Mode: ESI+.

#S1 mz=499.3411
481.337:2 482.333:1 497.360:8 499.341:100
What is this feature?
Best ion formula, uncertain: C29H48NaO5+. This scan alone may not settle the call. Retention 479 s.

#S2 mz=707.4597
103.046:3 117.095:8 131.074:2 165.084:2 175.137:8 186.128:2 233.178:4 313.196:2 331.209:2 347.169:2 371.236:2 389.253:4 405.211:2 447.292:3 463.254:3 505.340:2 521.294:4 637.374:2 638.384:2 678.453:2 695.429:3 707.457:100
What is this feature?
Best ion formula, uncertain: C34H68NaO13+. This scan alone may not settle the call. Retention 484 s.

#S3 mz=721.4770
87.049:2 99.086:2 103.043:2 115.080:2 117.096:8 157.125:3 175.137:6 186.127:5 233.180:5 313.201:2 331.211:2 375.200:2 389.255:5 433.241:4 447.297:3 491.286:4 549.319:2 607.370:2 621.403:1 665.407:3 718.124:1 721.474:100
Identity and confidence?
No confident formula. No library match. Retention 508 s.

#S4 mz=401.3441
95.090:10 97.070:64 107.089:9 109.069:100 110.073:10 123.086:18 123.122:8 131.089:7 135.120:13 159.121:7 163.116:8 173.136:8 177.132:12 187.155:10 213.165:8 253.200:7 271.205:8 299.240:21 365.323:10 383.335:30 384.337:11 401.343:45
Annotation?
Ion C27H45O2+, likely [M+H]+ of C27H44O2; structure open. Some main peaks are unassigned, so the spectrum may be mixed. Retention 485 s.

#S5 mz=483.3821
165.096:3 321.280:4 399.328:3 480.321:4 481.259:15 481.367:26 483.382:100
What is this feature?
Best ion formula, uncertain: C30H52NaO3+. This scan alone may not settle the call. Retention 482 s.

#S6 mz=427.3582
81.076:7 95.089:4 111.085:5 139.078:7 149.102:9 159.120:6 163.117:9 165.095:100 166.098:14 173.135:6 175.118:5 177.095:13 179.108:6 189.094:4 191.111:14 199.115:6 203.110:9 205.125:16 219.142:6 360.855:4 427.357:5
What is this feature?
Best ion formula, uncertain: C29H47O2+. This scan alone may not settle the call. Some main peaks are unassigned, so the spectrum may be mixed. Retention 491 s.

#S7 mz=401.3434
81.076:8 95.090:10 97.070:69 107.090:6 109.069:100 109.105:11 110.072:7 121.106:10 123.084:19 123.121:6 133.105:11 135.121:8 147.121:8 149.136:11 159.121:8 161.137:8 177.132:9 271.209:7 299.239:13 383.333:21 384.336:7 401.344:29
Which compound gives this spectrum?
Ion C27H45O2+, likely [M+H]+ of C27H44O2; structure open. Some main peaks are unassigned, so the spectrum may be mixed. Retention 487 s.

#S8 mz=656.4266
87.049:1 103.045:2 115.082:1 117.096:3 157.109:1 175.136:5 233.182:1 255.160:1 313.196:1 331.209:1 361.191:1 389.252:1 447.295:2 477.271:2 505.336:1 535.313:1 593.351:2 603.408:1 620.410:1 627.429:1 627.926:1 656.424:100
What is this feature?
Losses from the precursor: 2 H2O to 620.410. No confident formula. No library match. Retention 467 s.

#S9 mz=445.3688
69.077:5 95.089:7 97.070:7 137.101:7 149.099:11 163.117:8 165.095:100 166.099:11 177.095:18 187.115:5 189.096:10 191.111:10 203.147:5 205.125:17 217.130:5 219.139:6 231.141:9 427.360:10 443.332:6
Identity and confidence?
Best ion formula, uncertain: C29H49O3+. This scan alone may not settle the call. Some main peaks are unassigned, so the spectrum may be mixed. Retention 494 s.

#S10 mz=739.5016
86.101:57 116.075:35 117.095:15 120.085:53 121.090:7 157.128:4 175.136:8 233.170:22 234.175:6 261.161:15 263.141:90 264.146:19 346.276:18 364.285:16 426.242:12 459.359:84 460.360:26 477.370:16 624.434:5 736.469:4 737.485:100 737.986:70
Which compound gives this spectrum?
Best ion formula, uncertain: C42H67N4O7+. This scan alone may not settle the call. Retention 463 s.

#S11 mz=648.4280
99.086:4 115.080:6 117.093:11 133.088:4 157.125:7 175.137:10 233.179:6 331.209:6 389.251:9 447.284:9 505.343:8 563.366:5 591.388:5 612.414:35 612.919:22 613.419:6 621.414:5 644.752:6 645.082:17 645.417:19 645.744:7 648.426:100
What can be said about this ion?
Losses from the precursor: 2 H2O to 612.414. No confident formula. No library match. Retention 512 s.

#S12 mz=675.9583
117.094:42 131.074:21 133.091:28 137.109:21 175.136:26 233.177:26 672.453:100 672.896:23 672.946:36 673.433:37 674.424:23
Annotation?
No confident formula. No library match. Retention 475 s.

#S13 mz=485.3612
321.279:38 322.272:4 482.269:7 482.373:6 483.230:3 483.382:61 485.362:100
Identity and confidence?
Best ion formula, uncertain: C29H50NaO4+. Another ion of the same compound would help confirm this. Retention 479 s.

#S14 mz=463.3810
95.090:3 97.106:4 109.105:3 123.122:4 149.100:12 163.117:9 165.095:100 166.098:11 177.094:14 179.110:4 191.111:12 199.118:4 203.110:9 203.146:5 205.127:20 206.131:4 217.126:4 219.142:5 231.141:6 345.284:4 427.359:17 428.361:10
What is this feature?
Best ion formula, uncertain: C29H51O4+. Another ion of the same compound would help confirm this. Some main peaks are unassigned, so the spectrum may be mixed. Retention 494 s.

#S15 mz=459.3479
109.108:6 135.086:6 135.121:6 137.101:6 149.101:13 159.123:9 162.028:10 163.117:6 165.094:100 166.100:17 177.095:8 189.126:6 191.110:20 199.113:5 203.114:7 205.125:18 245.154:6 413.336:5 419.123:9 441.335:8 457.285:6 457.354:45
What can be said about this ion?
Ion C29H47O4+, likely [M+H]+ of C29H46O4; structure open. This scan alone may not settle the call. Retention 478 s.
Peak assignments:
  m/z 165.094 C10H13O2+
  m/z 191.110 C12H15O2+
  m/z 199.113 C14H15O+
  m/z 205.125 C13H17O2+
  m/z 245.154 C16H21O2+

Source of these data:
Sample origin: Mus musculus
MS platform: impact
Infection phase: post
Latitude and longitude as deposited: 32.84 N, 117.26 W
Method: LC-MS C18 positive ESI, maXis Impact
Extract: 50% methanol
Treatment: Trypanosoma cruzi infection (CL+Luc)
Material: feces
Time: day 3 post-infection
Health: Chagas disease (infected)
Repository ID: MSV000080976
